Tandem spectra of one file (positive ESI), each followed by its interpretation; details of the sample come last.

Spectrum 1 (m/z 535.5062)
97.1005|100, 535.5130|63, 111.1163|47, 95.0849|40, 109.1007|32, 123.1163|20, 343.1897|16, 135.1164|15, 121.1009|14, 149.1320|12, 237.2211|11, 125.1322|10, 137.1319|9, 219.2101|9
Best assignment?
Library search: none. Tentative formulas, best first: C35H67O3+ (score 0.79, explains 88%). Assuming C35H67O3+: fragments: 237.2211 C16H29O+, 219.2101 C16H27+, 149.1320 C11H17+, 137.1319 C10H17+, 135.1164 C10H15+, 125.1322 C9H17+, 123.1163 C9H15+, 121.1009 C9H13+, 111.1163 C8H15+, 109.1007 C8H13+, 97.1005 C7H13+, 95.0849 C7H11+. tR 28.2 min.

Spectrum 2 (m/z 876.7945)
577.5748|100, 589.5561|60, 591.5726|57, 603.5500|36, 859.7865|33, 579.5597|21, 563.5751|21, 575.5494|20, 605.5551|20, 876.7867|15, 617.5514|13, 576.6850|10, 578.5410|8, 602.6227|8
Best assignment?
Composition C55H106NO6+; not identified further. Likely class: Glycerolipids. This scan alone may not settle the call. tR 28.2 min.
Fragment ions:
617.5514 C40H73O4+
602.6227 C41H80NO+
589.5561 C39H73O3+
563.5751 C38H75O2+

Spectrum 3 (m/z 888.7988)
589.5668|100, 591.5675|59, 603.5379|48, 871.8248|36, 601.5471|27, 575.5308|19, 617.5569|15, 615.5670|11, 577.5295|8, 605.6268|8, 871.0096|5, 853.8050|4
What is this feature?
Composition C56H106NO6+; not identified further. tR 28.3 min.

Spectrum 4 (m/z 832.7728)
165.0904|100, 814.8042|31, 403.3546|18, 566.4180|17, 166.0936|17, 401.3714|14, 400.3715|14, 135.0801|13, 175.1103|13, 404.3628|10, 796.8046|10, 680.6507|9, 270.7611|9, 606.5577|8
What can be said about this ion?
Best ion formula, uncertain: C53H102NO5+. tR 28.3 min.
Fragment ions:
680.6507 C43H86NO4+
404.3628 C27H48O2+•
403.3546 C27H47O2+
175.1103 C12H15O+
165.0904 C10H13O2+
135.0801 C9H11O+

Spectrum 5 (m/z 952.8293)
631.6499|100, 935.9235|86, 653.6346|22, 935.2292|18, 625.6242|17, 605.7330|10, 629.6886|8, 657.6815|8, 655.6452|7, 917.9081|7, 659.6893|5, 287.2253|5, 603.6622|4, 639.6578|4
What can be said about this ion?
Best ion formula, uncertain: C61H110NO6+. tR 28.3 min.

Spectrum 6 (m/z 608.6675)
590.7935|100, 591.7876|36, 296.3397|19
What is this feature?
Reads as inorganic or metal-containing ion. tR 28.3 min.

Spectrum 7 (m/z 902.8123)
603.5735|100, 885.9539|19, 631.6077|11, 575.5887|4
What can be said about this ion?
Best ion formula, uncertain: C57H108NO6+. tR 28.3 min.

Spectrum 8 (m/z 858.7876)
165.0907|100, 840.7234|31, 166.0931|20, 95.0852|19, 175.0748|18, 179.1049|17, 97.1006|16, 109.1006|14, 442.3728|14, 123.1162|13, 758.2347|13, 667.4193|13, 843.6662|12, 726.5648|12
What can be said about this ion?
Best ion formula, uncertain: C55H104NO5+. This scan alone may not settle the call. tR 28.3 min.

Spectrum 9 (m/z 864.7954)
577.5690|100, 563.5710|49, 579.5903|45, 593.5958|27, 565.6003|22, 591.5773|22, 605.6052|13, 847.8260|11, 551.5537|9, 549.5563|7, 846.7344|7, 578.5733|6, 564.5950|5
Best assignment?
Composition C54H106NO6+; not identified further. This scan alone may not settle the call. tR 28.3 min.

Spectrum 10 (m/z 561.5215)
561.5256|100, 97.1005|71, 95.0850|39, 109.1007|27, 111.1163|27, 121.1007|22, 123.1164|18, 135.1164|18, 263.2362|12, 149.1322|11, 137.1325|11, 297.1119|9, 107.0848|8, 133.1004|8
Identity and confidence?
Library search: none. Tentative formulas, best first: C37H69O3+ (score 0.80, explains 89%). Assuming C37H69O3+: peaks explained: 263.2362 C18H31O+, 149.1322 C11H17+, 137.1325 C10H17+, 135.1164 C10H15+, 133.1004 C10H13+, 123.1164 C9H15+, 121.1007 C9H13+, 111.1163 C8H15+, 109.1007 C8H13+, 107.0848 C8H11+, 97.1005 C7H13+, 95.0850 C7H11+. tR 28.4 min.

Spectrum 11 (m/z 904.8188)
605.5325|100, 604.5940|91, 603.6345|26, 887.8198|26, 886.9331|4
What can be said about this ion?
Composition C57H108NO6+; not identified further. The selected precursor is its M+2 isotope peak. tR 28.4 min.

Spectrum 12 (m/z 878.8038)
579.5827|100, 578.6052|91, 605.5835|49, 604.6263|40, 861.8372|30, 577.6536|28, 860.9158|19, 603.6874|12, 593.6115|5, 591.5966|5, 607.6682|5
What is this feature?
Best ion formula, uncertain: C55H106NO6+. The selected precursor is its M+2 isotope peak. tR 28.4 min.

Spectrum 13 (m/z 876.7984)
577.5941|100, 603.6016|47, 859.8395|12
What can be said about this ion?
Best ion formula, uncertain: C55H106NO6+. This scan alone may not settle the call. tR 28.4 min.

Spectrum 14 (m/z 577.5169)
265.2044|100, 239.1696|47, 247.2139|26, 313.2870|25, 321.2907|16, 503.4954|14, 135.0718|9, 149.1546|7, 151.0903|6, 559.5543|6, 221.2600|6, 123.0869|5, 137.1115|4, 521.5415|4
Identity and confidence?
Composition C37H69O4+; not identified further. This scan alone may not settle the call. tR 28.4 min.

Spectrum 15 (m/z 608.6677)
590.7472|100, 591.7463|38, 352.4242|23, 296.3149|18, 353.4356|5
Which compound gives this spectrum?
Reads as inorganic or metal-containing ion. This scan alone may not settle the call. tR 28.5 min.

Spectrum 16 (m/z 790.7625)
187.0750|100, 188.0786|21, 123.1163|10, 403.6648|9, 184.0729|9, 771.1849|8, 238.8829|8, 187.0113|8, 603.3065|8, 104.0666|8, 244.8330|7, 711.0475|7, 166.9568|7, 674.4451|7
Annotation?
Best ion formula, uncertain: C51H100NO4+. This scan alone may not settle the call. tR 28.5 min.

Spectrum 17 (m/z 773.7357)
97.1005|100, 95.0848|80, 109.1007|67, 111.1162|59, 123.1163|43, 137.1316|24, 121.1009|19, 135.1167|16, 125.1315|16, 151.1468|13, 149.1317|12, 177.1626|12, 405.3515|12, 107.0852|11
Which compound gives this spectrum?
Best ion formula, uncertain: C51H97O4+. tR 28.5 min.
Fragment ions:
405.3515 C30H45+
177.1626 C13H21+
151.1468 C11H19+
149.1317 C11H17+
137.1316 C10H17+
135.1167 C10H15+
125.1315 C9H17+
123.1163 C9H15+
121.1009 C9H13+
111.1162 C8H15+
109.1007 C8H13+
107.0852 C8H11+
97.1005 C7H13+
95.0848 C7H11+

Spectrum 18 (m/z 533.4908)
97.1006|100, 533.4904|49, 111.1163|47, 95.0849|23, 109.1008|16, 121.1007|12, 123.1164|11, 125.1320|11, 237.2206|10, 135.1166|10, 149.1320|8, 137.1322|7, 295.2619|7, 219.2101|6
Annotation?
Best ion formula, uncertain: C35H65O3+. tR 28.5 min.
Fragment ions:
533.4904 C35H65O3+ precursor
295.2619 C19H35O2+
237.2206 C16H29O+
219.2101 C16H27+
149.1320 C11H17+
137.1322 C10H17+
135.1166 C10H15+
125.1320 C9H17+
123.1164 C9H15+
121.1007 C9H13+
111.1163 C8H15+
109.1008 C8H13+
97.1006 C7H13+
95.0849 C7H11+

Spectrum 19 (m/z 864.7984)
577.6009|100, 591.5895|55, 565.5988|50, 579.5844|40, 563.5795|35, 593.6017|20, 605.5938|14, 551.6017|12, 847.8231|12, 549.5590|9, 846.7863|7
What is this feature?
Best ion formula, uncertain: C54H106NO6+. tR 28.5 min.

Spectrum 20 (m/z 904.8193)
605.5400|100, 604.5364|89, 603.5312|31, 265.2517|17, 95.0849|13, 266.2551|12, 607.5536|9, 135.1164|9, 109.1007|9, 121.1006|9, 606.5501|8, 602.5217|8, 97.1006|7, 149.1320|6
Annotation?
Best ion formula, uncertain: C57H108NO6+. The selected precursor is its M+2 isotope peak. tR 28.5 min.

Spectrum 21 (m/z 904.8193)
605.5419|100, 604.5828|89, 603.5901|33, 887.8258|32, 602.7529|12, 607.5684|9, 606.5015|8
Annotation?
Best ion formula, uncertain: C57H108NO6+. The selected precursor is its M+2 isotope peak. tR 28.5 min.

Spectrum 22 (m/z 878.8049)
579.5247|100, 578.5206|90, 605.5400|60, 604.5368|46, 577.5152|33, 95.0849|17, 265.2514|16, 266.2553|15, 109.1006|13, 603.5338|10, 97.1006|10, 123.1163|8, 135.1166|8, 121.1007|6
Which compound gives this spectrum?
Best ion formula, uncertain: C55H106NO6+. The selected precursor is its M+2 isotope peak. tR 28.5 min.

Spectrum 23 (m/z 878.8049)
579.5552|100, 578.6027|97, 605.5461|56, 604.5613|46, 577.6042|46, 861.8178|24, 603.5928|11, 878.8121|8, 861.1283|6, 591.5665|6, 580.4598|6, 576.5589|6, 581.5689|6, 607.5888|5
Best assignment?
Best ion formula, uncertain: C55H106NO6+. The selected precursor is its M+2 isotope peak. tR 28.5 min.

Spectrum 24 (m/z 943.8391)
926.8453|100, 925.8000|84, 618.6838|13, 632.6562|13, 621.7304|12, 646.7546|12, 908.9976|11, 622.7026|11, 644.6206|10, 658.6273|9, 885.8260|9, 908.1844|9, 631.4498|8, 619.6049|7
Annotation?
Best ion formula, uncertain: C59H111N2O6+. Another ion of the same compound would help confirm this. tR 28.5 min.

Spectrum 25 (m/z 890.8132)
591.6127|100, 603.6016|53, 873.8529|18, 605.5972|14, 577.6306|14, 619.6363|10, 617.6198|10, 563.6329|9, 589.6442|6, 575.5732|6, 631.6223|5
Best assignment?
Composition C56H108NO6+; not identified further. This scan alone may not settle the call. tR 28.5 min.

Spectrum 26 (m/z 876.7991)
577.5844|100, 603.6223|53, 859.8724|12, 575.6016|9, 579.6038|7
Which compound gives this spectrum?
Composition C55H106NO6+; not identified further. This scan alone may not settle the call. tR 28.6 min.

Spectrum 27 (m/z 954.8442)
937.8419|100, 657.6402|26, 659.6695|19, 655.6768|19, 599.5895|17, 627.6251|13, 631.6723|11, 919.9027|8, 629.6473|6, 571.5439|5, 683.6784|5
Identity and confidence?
Best ion formula, uncertain: C61H112NO6+. Likely class: Glycerolipids. tR 28.6 min.
Fragment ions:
937.8419 C61H111NO5+•
659.6695 C45H87O2+
631.6723 C44H87O+
627.6251 C40H83O4+
571.5439 C39H71O2+

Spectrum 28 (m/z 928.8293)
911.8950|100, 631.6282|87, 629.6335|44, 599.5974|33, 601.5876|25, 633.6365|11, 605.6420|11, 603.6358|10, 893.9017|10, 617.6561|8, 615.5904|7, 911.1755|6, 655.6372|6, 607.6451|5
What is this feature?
Composition C59H110NO6+; not identified further. tR 28.6 min.

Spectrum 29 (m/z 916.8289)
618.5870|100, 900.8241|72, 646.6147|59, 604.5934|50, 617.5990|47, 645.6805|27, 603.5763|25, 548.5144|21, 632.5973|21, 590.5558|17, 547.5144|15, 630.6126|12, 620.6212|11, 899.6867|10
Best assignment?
Best ion formula, uncertain: C58H110NO6+. tR 28.6 min.

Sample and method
Source given for the study: soil microbial community
Instrument: LTQ Orbitrap Velos Pro
This injection: time: 30 min after wet-up; treatment: rewetting with water to 19% gravimetric water; method: LC-MS/MS positive mode, reversed-phase lipidomics; material: arid grassland soil
Data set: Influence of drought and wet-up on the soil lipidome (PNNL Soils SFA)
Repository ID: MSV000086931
